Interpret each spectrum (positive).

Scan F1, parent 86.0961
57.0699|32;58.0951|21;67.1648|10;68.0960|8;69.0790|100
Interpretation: Ion formula C5H12N+; adduct and structure open. A better scan would help confirm this. Some main peaks are unassigned, so the spectrum may be mixed. RT = 5.0 min

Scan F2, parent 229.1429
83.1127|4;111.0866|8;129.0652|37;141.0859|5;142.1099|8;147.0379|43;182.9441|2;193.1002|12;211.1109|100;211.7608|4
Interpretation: Ion formula probably C12H21O4+. A better scan would help confirm this. Some main peaks are unassigned, so the spectrum may be mixed. RT = 6.1 min

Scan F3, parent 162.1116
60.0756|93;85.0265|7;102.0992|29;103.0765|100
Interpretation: Ion formula probably C7H16NO3+. A better scan would help confirm this. Some main peaks are unassigned, so the spectrum may be mixed. RT = 2.2 min

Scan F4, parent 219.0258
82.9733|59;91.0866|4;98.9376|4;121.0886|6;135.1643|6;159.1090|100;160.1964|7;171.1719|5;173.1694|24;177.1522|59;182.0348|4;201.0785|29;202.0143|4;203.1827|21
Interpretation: Reads as inorganic or metal-containing ion. A better scan would help confirm this. (p = 0.77). RT = 1.9 min

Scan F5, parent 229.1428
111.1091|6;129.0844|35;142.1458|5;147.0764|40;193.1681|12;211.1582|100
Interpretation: Ion formula probably C12H21O4+. A better scan would help confirm this. Some main peaks are unassigned, so the spectrum may be mixed. RT = 6.8 min

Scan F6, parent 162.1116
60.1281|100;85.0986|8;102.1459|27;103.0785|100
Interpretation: Ion formula probably C7H16NO3+. A better scan would help confirm this. Some main peaks are unassigned, so the spectrum may be mixed. RT = 1.9 min

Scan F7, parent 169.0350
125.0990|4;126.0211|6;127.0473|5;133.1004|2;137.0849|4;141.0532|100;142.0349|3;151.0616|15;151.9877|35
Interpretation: Ion formula probably C5H5N4O3+. A better scan would help confirm this. Some main peaks are unassigned, so the spectrum may be mixed. RT = 3.8 min

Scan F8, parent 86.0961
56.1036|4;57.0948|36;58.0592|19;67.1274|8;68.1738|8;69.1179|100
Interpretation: Ion formula probably C5H12N+. A better scan would help confirm this. Some main peaks are unassigned, so the spectrum may be mixed. RT = 4.9 min

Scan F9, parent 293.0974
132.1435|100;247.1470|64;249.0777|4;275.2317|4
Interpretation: Ion formula probably C10H17N2O8+. This ion alone may not settle the call. Some main peaks are unassigned, so the spectrum may be mixed. RT = 5.2 min

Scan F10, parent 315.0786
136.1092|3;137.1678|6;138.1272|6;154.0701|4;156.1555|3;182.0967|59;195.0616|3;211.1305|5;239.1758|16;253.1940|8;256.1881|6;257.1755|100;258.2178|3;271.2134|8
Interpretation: Ion formula probably C10H16N2NaO8+. A better scan would help confirm this. Some main peaks are unassigned, so the spectrum may be mixed. RT = 2.0 min

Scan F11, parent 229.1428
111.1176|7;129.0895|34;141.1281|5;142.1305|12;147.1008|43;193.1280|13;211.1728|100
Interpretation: Ion formula probably C12H21O4+. A better scan would help confirm this. Some main peaks are unassigned, so the spectrum may be mixed. RT = 4.6 min

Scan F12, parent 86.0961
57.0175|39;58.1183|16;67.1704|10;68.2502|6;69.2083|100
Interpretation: Ion formula probably C5H12N+. A better scan would help confirm this. Some main peaks are unassigned, so the spectrum may be mixed. RT = 4.9 min

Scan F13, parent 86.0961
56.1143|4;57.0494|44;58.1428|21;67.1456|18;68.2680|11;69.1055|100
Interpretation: Ion formula probably C5H12N+. A better scan would help confirm this. Some main peaks are unassigned, so the spectrum may be mixed. RT = 4.9 min

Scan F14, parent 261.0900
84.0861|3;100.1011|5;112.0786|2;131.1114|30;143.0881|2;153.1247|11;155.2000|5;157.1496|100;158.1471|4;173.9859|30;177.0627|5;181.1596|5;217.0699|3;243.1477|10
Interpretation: Ion formula probably C8H18N2NaO4S+. A better scan would help confirm this. Some main peaks are unassigned, so the spectrum may be mixed. RT = 1.9 min

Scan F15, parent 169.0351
109.1180|3;123.1373|4;126.0571|9;127.0403|3;141.0421|100 C4H5N4O2+ (CO lost);142.0660|4;151.0180|10;152.0001|37
Interpretation: Likely Uric acid, O=c1[nH]c(=O)c2[nH]c(O)nc2[nH]1 (C5H4N4O3, [M+H]+). A better scan would help confirm this. (p = 0.71). RT = 3.0 min.
Structure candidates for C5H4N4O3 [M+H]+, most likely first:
- Uric acid, O=c1[nH]c(=O)c2[nH]c(O)nc2[nH]1 (71%)
- none of these (29%)

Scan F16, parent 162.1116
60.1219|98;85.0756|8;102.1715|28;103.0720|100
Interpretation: Ion formula probably C7H16NO3+. A better scan would help confirm this. Some main peaks are unassigned, so the spectrum may be mixed. RT = 2.1 min

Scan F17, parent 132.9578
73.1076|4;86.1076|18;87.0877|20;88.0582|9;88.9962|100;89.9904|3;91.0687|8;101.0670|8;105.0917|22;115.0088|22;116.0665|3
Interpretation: Reads as inorganic or metal-containing ion. A better scan would help confirm this. (p = 0.67). RT = 6.7 min

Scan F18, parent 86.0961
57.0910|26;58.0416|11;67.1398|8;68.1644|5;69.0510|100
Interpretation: Ion formula probably C5H12N+. A better scan would help confirm this. Some main peaks are unassigned, so the spectrum may be mixed. RT = 4.9 min

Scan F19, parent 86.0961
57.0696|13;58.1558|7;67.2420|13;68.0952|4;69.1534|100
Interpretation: Ion formula probably C5H12N+. A better scan would help confirm this. Some main peaks are unassigned, so the spectrum may be mixed. RT = 4.8 min

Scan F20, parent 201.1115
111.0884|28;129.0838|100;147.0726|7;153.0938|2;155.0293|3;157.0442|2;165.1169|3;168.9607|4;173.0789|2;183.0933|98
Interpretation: Ion formula probably C10H17O4+. A better scan would help confirm this. Some main peaks are unassigned, so the spectrum may be mixed. RT = 6.8 min

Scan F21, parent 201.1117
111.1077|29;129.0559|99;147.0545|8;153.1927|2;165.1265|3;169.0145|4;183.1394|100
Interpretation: Ion formula probably C10H17O4+. A better scan would help confirm this. Some main peaks are unassigned, so the spectrum may be mixed. RT = 6.1 min

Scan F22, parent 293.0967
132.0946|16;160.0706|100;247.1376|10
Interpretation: Ion formula C10H17N2O8+; adduct and structure open. A better scan would help confirm this. Some main peaks are unassigned, so the spectrum may be mixed. RT = 2.0 min

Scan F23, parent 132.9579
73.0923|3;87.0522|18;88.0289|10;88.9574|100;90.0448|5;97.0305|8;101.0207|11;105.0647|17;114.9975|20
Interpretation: Reads as inorganic or metal-containing ion. A better scan would help confirm this. (p = 0.72). RT = 7.2 min

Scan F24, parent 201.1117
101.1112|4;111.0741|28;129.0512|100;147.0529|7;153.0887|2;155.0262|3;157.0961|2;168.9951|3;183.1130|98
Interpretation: Ion formula probably C10H17O4+. A better scan would help confirm this. Some main peaks are unassigned, so the spectrum may be mixed. RT = 5.6 min

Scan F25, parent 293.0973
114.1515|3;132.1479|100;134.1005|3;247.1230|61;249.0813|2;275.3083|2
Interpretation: Ion formula probably C10H17N2O8+. This ion alone may not settle the call. Some main peaks are unassigned, so the spectrum may be mixed. RT = 4.5 min

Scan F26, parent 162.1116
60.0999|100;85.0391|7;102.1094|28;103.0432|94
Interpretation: Ion formula probably C7H16NO3+. A better scan would help confirm this. Some main peaks are unassigned, so the spectrum may be mixed. RT = 2.0 min

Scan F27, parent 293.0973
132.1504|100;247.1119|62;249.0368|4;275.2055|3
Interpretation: Ion formula probably C10H17N2O8+. This ion alone may not settle the call. Some main peaks are unassigned, so the spectrum may be mixed. RT = 4.9 min

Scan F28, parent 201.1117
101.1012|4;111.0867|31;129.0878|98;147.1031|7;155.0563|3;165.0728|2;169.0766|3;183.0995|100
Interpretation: Ion formula probably C10H17O4+. A better scan would help confirm this. Some main peaks are unassigned, so the spectrum may be mixed. RT = 5.0 min

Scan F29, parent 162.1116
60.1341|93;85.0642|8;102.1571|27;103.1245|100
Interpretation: Ion formula probably C7H16NO3+. This ion alone may not settle the call. Some main peaks are unassigned, so the spectrum may be mixed. RT = 2.1 min

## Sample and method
Species: Homo sapiens
Acquired on: LTQ Orbitrap Velos (Thermo Scientific)
Preparation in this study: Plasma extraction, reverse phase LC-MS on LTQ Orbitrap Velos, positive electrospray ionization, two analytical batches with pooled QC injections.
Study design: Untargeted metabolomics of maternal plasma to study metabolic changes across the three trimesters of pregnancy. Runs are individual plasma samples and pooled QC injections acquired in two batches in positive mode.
This injection: material: maternal plasma
Dataset: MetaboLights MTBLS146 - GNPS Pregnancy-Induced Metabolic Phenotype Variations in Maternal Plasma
Tags: Homo sapiens
